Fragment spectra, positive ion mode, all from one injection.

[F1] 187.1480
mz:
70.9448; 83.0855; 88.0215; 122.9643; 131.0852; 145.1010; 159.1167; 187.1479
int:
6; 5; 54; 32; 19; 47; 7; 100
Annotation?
Composition C14H19+; not identified further. Retention 8.0 min.

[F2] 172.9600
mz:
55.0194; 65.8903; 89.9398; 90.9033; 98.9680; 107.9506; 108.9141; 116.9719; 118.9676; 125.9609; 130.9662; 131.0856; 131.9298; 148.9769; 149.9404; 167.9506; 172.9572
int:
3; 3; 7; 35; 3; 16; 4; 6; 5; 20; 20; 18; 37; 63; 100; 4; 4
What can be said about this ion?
Likely inorganic or metal-containing ion. Retention 8.1 min.

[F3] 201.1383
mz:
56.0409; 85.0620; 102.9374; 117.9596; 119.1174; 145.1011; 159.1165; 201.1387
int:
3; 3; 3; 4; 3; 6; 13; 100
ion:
-; -; -; -; -; C11H13+ (loss of C2H4N2); C12H15+ (loss of CH2N2); C13H17N2+ (precursor)
Best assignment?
Ion C13H17N2+, likely [M+H]+ of C13H16N2; structure open. A better scan would help confirm this. Retention 8.1 min.
Structure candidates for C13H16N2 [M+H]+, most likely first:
  tetrahydrozoline, c1ccc2c(c1)CCCC2C1=NCCN1 (0.09)
  Pethidine intermediate A, CN1CCC(C#N)(c2ccccc2)CC1 (0.03)
  other (0.88)

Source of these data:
Organism: Rattus
Instrument: Q Exactive
Preparation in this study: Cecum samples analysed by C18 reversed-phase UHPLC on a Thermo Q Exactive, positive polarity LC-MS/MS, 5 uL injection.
Material: cecum
Method: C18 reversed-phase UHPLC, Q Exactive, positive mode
Title: SEED - Rat Cecum
Tags: SEED, CMI, rat, cecum
